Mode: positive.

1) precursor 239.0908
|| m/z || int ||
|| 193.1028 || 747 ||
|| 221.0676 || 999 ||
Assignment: Best ion formula, uncertain: C12H15O5+. A better scan would help confirm this. Some main peaks are unassigned, so the spectrum may be mixed. RT 619 s.

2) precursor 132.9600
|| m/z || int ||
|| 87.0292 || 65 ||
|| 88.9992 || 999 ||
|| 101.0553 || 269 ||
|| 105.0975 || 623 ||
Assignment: Reads as inorganic or metal-containing ion. A better scan would help confirm this. Confidence 0.78. RT 620 s.

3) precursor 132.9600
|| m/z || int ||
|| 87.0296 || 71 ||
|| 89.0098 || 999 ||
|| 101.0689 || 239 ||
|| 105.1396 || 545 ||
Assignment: Reads as inorganic or metal-containing ion. A better scan would help confirm this. Confidence 0.78. RT 620 s.

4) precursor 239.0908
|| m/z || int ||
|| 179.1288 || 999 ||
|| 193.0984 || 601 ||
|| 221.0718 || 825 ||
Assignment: Composition C12H15O5+; not identified further. A better scan would help confirm this. Some main peaks are unassigned, so the spectrum may be mixed. RT 620 s.

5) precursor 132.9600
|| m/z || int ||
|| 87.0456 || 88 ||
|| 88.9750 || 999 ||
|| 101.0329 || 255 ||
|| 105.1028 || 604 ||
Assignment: Reads as inorganic or metal-containing ion. A better scan would help confirm this. Confidence 0.78. RT 621 s.

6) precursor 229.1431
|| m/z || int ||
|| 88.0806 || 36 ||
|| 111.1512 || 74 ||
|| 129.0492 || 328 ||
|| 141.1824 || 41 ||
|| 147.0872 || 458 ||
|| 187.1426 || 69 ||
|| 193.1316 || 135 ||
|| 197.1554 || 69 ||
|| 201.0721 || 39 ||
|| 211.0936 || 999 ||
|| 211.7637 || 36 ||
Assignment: Best ion formula, uncertain: C12H21O4+. A better scan would help confirm this. Some main peaks are unassigned, so the spectrum may be mixed. RT 622 s.

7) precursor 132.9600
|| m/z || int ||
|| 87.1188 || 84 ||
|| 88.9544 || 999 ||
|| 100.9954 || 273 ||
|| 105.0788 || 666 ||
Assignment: Reads as inorganic or metal-containing ion. A better scan would help confirm this. Confidence 0.78. RT 622 s.

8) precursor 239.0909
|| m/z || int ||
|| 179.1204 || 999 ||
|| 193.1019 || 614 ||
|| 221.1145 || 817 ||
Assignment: Best ion formula, uncertain: C12H15O5+. A better scan would help confirm this. Some main peaks are unassigned, so the spectrum may be mixed. RT 622 s.

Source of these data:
Organism or sample type: Homo sapiens
Mass spectrometer: LTQ Orbitrap Velos (Thermo Scientific)
Run details: material: maternal plasma
Project: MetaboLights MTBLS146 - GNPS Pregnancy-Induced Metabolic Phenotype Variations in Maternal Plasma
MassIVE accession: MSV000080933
